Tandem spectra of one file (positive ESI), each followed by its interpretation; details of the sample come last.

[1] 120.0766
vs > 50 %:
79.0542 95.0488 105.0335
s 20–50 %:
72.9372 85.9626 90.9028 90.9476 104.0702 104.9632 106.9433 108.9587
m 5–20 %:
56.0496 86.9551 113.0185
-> Formula: undetermined. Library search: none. Elutes at 214 s.

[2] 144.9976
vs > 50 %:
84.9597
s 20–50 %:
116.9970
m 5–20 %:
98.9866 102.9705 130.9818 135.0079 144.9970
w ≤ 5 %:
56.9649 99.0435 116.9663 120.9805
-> Reads as inorganic or metal-containing ion. Confidence 0.80. Elutes at 208 s.

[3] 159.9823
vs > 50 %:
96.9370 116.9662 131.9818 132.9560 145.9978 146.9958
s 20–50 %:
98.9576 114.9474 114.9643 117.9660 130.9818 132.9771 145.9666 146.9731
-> Reads as inorganic or metal-containing ion. Confidence 0.80. Elutes at 214 s.

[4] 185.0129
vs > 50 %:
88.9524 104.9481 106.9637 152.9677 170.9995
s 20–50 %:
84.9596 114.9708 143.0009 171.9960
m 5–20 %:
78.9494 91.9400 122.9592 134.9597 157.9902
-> Reads as inorganic or metal-containing ion. Confidence 0.80. Elutes at 211 s.

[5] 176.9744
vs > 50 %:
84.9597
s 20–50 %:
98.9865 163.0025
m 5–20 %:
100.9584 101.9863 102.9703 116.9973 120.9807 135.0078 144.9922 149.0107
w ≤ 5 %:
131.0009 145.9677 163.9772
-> Reads as inorganic or metal-containing ion. Confidence 0.80. Elutes at 207 s.

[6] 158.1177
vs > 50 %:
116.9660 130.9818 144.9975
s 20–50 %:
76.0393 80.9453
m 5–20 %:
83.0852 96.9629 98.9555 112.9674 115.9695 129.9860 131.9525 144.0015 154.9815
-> Neutral losses: C2H5NO2 to 83.0852. Formula: undetermined. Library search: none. Elutes at 217 s.

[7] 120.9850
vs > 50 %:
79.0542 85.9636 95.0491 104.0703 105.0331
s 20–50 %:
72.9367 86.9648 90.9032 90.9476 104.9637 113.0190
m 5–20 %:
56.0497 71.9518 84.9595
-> Formula: undetermined. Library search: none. Elutes at 207 s.

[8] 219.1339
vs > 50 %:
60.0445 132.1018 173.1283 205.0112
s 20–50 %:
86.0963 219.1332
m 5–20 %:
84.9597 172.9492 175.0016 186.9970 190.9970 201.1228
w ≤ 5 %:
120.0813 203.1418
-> [M+H]+ of C9H18N2O4; a weak lead is Serylleucine, CC(C)CC(NC(=O)C(N)CO)C(=O)O or something close to it. Likely class: Carboxylic acids and derivatives. Confidence 0.67. Elutes at 212 s.
Structure candidates for C9H18N2O4 [M+H]+, most likely first: Serylleucine, CC(C)CC(NC(=O)C(N)CO)C(=O)O: 0.20; none of these: 0.80
Peaks: 219.1332 precursor; 201.1228 C9H17N2O3+ (H2O lost); 173.1283 C8H17N2O2+ (CH2O2 lost); 132.1018 C6H14NO2+ (C3H5NO2 lost); 120.0813 C8H10N+ (CH9NO4 lost); 86.0963 C5H12N+; 60.0445 C2H6NO+

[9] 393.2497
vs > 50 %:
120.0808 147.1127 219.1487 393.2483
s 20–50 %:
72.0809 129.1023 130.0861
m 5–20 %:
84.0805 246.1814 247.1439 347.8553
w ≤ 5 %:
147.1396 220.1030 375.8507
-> [M+H]+ of C20H32N4O4; a weak lead is valylphenylalanyllysine, CC(C)C(N)C(=O)NC(Cc1ccccc1)C(=O)NC(CCCCN)C(=O)O or something close to it. Likely class: Polypeptides. Confidence 0.66. Elutes at 215 s.
Structure candidates for C20H32N4O4 [M+H]+, most likely first: valylphenylalanyllysine, CC(C)C(N)C(=O)NC(Cc1ccccc1)C(=O)NC(CCCCN)C(=O)O: 0.66; none of these: 0.34
Peaks: 393.2483 precursor; 247.1439 C14H19N2O2+; 246.1814 C11H24N3O3+; 219.1487 C13H19N2O+; 147.1127 C6H15N2O2+; 130.0861 C6H12NO2+; 129.1023 C6H13N2O+; 120.0808 C8H10N+; 84.0805 C5H10N+; 72.0809 C4H10N+

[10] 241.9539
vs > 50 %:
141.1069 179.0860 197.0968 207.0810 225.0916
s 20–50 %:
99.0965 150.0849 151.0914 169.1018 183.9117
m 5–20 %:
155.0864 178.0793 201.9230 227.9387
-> Reads as inorganic or metal-containing ion. This scan alone may not settle the call. Confidence 0.78. Elutes at 205 s.

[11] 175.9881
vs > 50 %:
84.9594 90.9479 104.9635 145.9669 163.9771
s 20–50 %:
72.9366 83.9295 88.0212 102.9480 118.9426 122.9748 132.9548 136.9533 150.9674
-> Reads as inorganic or metal-containing ion. Confidence 0.80. Elutes at 204 s.

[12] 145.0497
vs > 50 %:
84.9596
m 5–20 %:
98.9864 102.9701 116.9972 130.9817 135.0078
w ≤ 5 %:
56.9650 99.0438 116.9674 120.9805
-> Ion formula probably C6H9O4+. Some main peaks are unassigned, so the spectrum may be mixed. Elutes at 205 s.

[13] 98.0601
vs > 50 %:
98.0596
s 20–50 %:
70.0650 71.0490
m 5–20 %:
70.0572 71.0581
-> C5H8NO+; most likely C5H7NO as [M+H]+. No structure assigned. Confidence 0.89. Elutes at 208 s.
Structure candidates for C5H7NO [M+H]+, most likely first: 4,5-dimethyloxazole, Cc1ncoc1C: 0.26; 1-ethenyl-3-methylaziridin-2-one, C=CN1C(=O)C1C: 0.09; 1-prop-1-enylaziridin-2-one, CC=CN1CC1=O: 0.05; none of these: 0.60
Peaks: 98.0596 precursor; 71.0490 C4H7O+ (HCN lost); 70.0650 C4H8N+ (CO lost)

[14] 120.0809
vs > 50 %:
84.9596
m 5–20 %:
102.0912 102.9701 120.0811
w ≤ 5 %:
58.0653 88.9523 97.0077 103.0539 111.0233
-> The ion is C8H10N+. Some main peaks are unassigned, so the spectrum may be mixed. Elutes at 206 s.

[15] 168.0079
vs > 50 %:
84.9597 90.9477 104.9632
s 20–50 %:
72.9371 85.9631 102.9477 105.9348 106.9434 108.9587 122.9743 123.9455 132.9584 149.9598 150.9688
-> Reads as inorganic or metal-containing ion. Confidence 0.80. Elutes at 204 s.

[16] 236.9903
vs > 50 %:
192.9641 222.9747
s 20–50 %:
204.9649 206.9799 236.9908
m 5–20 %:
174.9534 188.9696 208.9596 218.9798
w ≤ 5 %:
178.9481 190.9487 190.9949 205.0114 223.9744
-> Reads as inorganic or metal-containing ion. Confidence 0.80. Elutes at 206 s.

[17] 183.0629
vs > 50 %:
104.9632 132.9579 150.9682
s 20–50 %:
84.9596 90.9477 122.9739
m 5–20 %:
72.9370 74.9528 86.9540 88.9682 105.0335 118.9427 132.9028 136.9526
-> Reads as inorganic or metal-containing ion. Confidence 0.80. Elutes at 218 s.

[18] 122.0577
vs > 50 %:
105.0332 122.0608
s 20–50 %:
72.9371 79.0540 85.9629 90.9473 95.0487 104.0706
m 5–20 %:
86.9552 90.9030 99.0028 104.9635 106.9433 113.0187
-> The ion is C5H9NNaO+. This ion alone may not settle the call. Elutes at 206 s.

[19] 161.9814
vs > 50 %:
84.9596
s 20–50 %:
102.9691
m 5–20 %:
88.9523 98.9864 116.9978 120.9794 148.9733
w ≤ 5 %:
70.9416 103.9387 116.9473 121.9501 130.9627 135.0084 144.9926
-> Reads as inorganic or metal-containing ion. Confidence 0.80. Elutes at 216 s.

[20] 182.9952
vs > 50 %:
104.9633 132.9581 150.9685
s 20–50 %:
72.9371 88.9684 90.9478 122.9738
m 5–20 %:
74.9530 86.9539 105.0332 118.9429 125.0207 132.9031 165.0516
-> Reads as inorganic or metal-containing ion. Confidence 0.80. Elutes at 214 s.

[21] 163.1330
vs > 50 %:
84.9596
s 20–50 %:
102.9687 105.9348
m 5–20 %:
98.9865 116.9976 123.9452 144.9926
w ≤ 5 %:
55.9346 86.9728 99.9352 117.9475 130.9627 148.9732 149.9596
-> Reads as inorganic or metal-containing ion. Confidence 0.80. Elutes at 213 s.

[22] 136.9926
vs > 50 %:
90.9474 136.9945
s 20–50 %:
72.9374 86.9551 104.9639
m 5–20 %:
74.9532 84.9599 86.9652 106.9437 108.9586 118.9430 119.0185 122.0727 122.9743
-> Reads as inorganic or metal-containing ion. Confidence 0.80. Elutes at 211 s.

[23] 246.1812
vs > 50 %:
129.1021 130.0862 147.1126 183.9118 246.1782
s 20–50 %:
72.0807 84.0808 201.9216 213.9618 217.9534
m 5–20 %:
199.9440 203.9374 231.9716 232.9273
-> Formula: undetermined. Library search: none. Elutes at 215 s.

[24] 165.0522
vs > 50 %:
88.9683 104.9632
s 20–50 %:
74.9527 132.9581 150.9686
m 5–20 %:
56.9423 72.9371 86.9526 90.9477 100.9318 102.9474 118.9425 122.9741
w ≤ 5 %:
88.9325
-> Reads as inorganic or metal-containing ion. Confidence 0.80. Elutes at 213 s.

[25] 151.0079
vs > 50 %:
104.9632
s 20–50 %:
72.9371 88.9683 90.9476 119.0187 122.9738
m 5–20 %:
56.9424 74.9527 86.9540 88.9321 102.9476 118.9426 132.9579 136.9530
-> Reads as inorganic or metal-containing ion. Confidence 0.80. Elutes at 212 s.

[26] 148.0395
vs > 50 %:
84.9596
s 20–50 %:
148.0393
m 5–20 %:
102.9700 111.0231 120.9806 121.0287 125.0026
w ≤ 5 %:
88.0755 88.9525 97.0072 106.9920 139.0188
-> Reads as calcium adduct ion (CaC2H10N3O2+). Confidence 0.51. Elutes at 208 s.

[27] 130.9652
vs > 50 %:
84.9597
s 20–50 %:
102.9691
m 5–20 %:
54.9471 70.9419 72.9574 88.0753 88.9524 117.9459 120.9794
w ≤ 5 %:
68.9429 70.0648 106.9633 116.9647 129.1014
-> Reads as inorganic or metal-containing ion. Confidence 0.80. Elutes at 209 s.

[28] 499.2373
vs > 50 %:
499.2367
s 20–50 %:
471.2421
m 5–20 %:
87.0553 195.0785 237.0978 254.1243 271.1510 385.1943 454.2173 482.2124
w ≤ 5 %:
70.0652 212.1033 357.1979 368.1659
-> Neutral losses: CO to 471.2421. Ranked ion formulas (unconfirmed): C20H36N4NaO9+ 0.36. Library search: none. Elutes at 209 s.

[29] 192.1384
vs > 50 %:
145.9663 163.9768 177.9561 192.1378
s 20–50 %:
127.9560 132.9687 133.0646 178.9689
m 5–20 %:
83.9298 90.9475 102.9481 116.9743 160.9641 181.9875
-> Ion formula probably C12H18NO+. This spectrum alone may not be enough to confirm it. Some main peaks are unassigned, so the spectrum may be mixed. Elutes at 211 s.

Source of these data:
Organism or sample type: Mus musculus
Mass spectrometer: Q Exactive HF
Study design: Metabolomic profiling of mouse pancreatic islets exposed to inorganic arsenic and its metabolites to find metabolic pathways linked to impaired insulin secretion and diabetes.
Material: pancreatic islets
Project: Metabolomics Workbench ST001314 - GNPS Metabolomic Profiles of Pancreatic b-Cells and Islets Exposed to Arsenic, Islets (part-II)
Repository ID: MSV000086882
